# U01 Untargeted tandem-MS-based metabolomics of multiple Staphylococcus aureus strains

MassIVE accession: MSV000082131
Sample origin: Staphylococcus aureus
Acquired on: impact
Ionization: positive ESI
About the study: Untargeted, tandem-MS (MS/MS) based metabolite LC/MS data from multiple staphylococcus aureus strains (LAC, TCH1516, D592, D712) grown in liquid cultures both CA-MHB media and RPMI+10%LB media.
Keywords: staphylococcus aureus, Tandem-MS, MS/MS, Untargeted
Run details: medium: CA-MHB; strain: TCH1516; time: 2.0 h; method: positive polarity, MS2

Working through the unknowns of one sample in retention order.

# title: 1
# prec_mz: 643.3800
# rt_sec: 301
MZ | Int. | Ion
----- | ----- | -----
127.086 | 23 | C6H11N2O+
155.080 | 50 | C7H11N2O2+
183.149 | 85 | C10H19N2O+
211.144 | 70 | C11H19N2O2+
217.134 | 18 | C13H17N2O+
245.184 | 19 | C12H25N2O3+
284.138 | 20 | C16H18N3O2+
342.240 | 100 | 
343.243 | 16 | 
643.382 | 18 | C33H51N6O7+ (precursor)
-> [M+H]+ of C33H50N6O7; a weak lead is CCC(C)C(NC(=O)C1CCCN1C(=O)C(Cc1ccccc1)NC(=O)C1CCCN1C(=O)CN)C(=O)NC(CC(C)C)C(=O)O or something close to it. Class: Polypeptides.
Possible structures for C33H50N6O7 [M+H]+ (probability): CCC(C)C(NC(=O)C(NC(=O)C1CCCN1C(=O)C(Cc1ccccc1)NC(=O)C1CCCN1C(=O)CN)C(C)CC)C(=O)O 0.09 | CCC(C)C(NC(=O)C1CCCN1C(=O)C(Cc1ccccc1)NC(=O)C1CCCN1C(=O)CN)C(=O)NC(CC(C)C)C(=O)O 0.03 | none of these 0.88

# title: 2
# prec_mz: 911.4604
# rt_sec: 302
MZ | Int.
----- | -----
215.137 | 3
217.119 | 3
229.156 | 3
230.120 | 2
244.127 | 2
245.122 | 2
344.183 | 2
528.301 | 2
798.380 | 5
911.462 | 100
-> C46H64N8NaO10+; most likely C46H64N8O10 as [M+Na]+. No structure assigned. Class: Carboxylic acids and derivatives. Another ion of the same compound would help confirm this.

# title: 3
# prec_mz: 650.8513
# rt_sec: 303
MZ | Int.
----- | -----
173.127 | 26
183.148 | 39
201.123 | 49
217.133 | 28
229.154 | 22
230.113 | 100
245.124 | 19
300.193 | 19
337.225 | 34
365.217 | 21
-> No formula scored well. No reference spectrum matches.

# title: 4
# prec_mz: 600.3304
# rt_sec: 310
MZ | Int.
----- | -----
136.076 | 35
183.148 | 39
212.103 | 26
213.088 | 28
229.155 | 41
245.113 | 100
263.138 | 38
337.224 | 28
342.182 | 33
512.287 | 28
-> Fragments with one fitting formula: 136.076 C8H10NO+. Possible markers: 136.076 (tyrosine immonium). No formula scored well. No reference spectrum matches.

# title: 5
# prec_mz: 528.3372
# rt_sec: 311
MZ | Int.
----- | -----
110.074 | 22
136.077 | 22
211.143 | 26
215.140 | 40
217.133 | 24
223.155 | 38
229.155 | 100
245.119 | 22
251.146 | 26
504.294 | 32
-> No formula scored well. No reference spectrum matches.

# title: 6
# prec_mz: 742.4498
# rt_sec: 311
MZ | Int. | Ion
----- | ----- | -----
155.081 | 44 | C7H11N2O2+
183.149 | 66 | C10H19N2O+
211.144 | 100 | C11H19N2O2+
231.170 | 31 | C11H23N2O3+
324.228 | 41 | 
441.307 | 85 | 
484.293 | 26 | C26H38N5O4+
512.287 | 27 | C27H38N5O5+
625.371 | 32 | 
742.450 | 43 | C38H60N7O8+ (precursor)
-> [M+H]+ of C38H59N7O8; a weak lead is CCC(C)C(NC(=O)C(NC(=O)C1CCCN1C(=O)C(Cc1ccccc1)NC(=O)C1CCCN1C(=O)CN)C(C)CC)C(=O)NC(C(=O)O)C(C)C or something close to it. Class: Polypeptides.
Possible structures for C38H59N7O8 [M+H]+ (probability): CCC(C)C(NC(=O)C(NC(=O)C1CCCN1C(=O)C(Cc1ccccc1)NC(=O)C1CCCN1C(=O)CN)C(C)CC)C(=O)NC(C(=O)O)C(C)C 0.42 | CCC(C)C(NC(=O)C1CCCN1C(=O)C(Cc1ccccc1)NC(=O)C1CCCN1C(=O)CN)C(=O)NC(CC(C)C)C(=O)NC(C(=O)O)C(C)C 0.12 | none of these 0.46

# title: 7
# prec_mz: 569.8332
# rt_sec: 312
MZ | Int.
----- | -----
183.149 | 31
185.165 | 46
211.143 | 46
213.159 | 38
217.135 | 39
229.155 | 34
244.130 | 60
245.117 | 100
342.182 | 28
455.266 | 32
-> No formula scored well. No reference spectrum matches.

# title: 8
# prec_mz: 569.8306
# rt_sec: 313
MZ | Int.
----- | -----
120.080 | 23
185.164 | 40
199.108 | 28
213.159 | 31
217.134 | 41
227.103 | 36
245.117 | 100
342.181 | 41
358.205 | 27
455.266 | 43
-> Fragments with one fitting formula: 120.080 C8H10N+. Possible markers: 120.080 (phenylalanine immonium). No formula scored well. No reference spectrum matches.

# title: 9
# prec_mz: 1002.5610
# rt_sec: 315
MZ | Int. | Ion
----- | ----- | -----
229.154 | 20 | C11H21N2O3+
286.177 | 8 | 
383.229 | 100 | 
384.232 | 19 | 
620.344 | 10 | 
627.350 | 52 | 
628.353 | 18 | 
790.413 | 16 | 
791.416 | 7 | 
1002.562 | 52 | C52H76N9O11+ (precursor)
-> C52H76N9O11+; most likely C52H75N9O11 as [M+H]+. No structure assigned.

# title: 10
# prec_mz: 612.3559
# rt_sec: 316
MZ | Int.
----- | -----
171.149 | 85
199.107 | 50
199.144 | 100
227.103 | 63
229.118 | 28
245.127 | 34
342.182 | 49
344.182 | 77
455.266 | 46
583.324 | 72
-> No formula scored well. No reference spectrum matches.

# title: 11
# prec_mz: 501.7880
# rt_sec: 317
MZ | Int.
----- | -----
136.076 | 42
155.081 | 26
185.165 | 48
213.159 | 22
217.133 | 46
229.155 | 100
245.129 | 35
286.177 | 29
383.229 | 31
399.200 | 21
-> Fragments with one fitting formula: 136.076 C8H10NO+. Possible markers: 136.076 (tyrosine immonium). No formula scored well. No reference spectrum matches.

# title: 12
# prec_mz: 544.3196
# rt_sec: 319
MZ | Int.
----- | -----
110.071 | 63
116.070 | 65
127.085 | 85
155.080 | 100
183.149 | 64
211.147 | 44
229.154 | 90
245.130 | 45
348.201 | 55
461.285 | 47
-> Fragments with one fitting formula: 116.070 C5H10NO2+. No formula scored well. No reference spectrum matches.

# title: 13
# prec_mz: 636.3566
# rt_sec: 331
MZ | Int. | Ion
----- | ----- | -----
120.080 | 42 | C8H10N+
166.086 | 60 | C9H12NO2+
171.149 | 39 | 
199.108 | 33 | 
227.102 | 77 | 
265.153 | 30 | 
342.184 | 44 | C24H24NO+
455.264 | 54 | C24H39O8+
583.323 | 100 | 
584.326 | 52 | C26H50NO13+ loss of C4H4
-> Ion formula probably C30H54NO13+. The call may need more than this one scan.

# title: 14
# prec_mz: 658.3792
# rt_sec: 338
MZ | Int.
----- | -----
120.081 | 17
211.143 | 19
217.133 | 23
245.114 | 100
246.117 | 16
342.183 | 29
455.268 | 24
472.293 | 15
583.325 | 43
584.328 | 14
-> Fragments with one fitting formula: 120.081 C8H10N+. Possible markers: 120.081 (phenylalanine immonium). No formula scored well. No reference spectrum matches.

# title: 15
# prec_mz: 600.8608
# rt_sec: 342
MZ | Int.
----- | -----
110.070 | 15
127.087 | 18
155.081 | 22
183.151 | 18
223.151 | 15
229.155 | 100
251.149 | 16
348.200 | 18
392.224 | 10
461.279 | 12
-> No formula scored well. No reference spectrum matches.
